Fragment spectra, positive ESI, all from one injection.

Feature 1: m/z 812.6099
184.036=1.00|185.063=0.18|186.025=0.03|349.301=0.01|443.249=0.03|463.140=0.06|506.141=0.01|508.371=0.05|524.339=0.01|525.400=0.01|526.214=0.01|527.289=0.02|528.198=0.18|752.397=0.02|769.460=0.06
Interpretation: Best ion formula, uncertain: C46H87NO8P+. This scan alone may not settle the call. (p = 0.69). Retention time: 905 s.
Peak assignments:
- 184.036 C4H11NO5P+

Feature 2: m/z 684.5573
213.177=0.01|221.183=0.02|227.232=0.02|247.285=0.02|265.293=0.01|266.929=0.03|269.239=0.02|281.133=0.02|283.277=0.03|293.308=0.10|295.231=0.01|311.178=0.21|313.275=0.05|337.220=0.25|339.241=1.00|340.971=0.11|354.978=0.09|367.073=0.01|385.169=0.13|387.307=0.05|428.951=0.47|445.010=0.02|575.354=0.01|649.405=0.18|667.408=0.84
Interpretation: Best ion formula, uncertain: C43H74NO5+. This scan alone may not settle the call. Much of the strong signal is not assigned to this ion. Retention time: 926 s.

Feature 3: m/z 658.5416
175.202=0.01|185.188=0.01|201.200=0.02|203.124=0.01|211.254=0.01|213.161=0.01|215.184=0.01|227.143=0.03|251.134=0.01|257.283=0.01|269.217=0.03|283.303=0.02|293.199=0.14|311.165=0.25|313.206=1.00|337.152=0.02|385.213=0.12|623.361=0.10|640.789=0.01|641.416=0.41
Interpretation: Best ion formula, uncertain: C41H72NO5+. This scan alone may not settle the call. (p = 0.76). Retention time: 935 s.
Peak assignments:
- 311.165 C20H23O3+

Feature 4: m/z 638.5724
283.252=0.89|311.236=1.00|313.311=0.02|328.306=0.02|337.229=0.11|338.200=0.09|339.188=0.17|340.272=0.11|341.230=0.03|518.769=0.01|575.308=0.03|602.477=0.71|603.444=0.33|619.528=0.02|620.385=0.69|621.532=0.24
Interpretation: Best ion formula, uncertain: C39H76NO5+. This scan alone may not settle the call. Retention time: 942 s.

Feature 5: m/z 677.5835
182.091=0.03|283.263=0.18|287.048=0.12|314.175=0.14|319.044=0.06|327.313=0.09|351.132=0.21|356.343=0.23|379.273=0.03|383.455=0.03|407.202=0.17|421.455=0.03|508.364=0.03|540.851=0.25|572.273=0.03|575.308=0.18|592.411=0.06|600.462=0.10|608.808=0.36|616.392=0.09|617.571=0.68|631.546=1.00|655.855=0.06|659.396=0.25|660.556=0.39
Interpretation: Best ion formula, uncertain: C41H77N2O5+. This ion alone may not settle the call. (p = 0.65). Retention time: 956 s.
Peak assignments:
- 283.263 C18H35O2+
- 314.175 C19H24NO3+
- 631.546 C39H71N2O4+ (loss of C2H6O)
- 660.556 C41H74NO5+ (loss of NH3)

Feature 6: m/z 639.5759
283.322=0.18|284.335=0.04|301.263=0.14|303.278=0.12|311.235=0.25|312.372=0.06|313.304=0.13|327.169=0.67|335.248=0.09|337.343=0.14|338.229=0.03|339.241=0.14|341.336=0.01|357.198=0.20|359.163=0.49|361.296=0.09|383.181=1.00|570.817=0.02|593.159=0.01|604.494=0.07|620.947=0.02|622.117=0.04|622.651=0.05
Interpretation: Best ion formula, uncertain: C39H76NO5+. What was isolated is the M+1 isotope of that ion. Retention time: 957 s.

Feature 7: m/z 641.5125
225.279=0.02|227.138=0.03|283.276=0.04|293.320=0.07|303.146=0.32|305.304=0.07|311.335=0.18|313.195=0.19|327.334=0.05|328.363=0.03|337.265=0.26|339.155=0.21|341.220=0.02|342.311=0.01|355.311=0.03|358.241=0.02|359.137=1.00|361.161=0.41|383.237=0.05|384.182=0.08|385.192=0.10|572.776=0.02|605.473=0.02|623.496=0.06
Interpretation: Best ion formula, uncertain: C39H70NaO5+. This ion alone may not settle the call. Much of the strong signal is not assigned to this ion. Retention time: 961 s.

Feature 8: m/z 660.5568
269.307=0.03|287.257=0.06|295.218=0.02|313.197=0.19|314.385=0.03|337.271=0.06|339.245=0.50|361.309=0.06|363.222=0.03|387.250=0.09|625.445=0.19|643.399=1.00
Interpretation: Best ion formula, uncertain: C41H74NO5+. This scan alone may not settle the call. Much of the strong signal is not assigned to this ion. Retention time: 966 s.

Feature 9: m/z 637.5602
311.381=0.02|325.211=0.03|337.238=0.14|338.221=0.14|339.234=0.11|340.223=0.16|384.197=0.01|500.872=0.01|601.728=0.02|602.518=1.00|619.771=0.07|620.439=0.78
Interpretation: Best ion formula, uncertain: C39H74NO5+. What was isolated is the M+1 isotope of that ion. (p = 0.55). Retention time: 982 s.

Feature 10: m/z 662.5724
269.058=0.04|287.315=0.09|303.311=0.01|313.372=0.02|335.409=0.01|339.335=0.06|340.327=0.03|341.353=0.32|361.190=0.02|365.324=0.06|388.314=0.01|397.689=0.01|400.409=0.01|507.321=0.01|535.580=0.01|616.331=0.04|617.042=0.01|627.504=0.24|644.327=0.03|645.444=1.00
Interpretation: Best ion formula, uncertain: C41H76NO5+. This scan alone may not settle the call. Much of the strong signal is not assigned to this ion. Retention time: 992 s.

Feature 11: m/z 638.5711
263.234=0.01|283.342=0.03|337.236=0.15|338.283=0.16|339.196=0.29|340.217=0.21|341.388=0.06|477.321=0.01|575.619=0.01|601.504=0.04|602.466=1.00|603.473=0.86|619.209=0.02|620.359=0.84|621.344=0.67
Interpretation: Best ion formula, uncertain: C39H76NO5+. This scan alone may not settle the call. Much of the strong signal is not assigned to this ion. Retention time: 1016 s.

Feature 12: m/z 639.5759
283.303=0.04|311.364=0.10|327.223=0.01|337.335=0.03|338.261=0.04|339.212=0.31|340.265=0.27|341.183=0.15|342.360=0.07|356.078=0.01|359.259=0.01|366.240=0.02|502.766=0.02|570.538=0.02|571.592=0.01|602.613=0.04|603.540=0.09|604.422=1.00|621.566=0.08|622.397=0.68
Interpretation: Best ion formula, uncertain: C39H76NO5+. What was isolated is the M+1 isotope of that ion. Retention time: 1019 s.

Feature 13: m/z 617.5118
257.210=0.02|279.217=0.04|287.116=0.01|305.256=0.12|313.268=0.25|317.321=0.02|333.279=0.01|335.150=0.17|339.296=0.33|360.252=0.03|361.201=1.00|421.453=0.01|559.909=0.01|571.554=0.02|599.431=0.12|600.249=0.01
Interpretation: Best ion formula, uncertain: C37H70NaO5+. This ion alone may not settle the call. Much of the strong signal is not assigned to this ion. Retention time: 1026 s.

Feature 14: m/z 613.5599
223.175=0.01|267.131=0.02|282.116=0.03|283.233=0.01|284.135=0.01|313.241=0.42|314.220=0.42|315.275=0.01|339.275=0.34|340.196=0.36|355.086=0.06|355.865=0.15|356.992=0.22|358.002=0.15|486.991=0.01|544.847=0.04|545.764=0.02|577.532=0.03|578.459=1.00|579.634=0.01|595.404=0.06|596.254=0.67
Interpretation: Best ion formula, uncertain: C37H74NO5+. What was isolated is the M+1 isotope of that ion. Retention time: 1027 s.

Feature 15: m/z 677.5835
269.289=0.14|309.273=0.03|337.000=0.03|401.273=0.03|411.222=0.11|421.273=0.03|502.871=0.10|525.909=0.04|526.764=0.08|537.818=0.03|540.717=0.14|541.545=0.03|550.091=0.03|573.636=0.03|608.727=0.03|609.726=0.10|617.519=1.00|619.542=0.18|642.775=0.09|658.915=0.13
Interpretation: Reads as inorganic or metal-containing ion. (p = 0.65). Retention time: 1031 s.

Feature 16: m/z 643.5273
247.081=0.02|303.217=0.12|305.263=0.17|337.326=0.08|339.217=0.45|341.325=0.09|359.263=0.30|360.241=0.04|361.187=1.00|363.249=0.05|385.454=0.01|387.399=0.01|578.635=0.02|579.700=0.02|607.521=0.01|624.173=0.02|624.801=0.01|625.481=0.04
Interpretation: Best ion formula, uncertain: C39H72NaO5+. This ion alone may not settle the call. Much of the strong signal is not assigned to this ion. Retention time: 1034 s.

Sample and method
Sample origin: Mus musculus
Acquired on: LTQ-FT Thermo Scientific
Preparation in this study: Lipid droplets isolated from mouse liver, lipids extracted, diluted 1:50 for TG and 1:3 for phospholipids; reverse-phase C18 UHPLC (Hypersil GOLD) with positive ESI on LTQ-FT Ultra.
Material: hepatocyte lipid droplets
Method: TG positive mode LC-MS, LTQ ion trap
Genotype: wild type
Treatment: fasted, normal chow diet
Project: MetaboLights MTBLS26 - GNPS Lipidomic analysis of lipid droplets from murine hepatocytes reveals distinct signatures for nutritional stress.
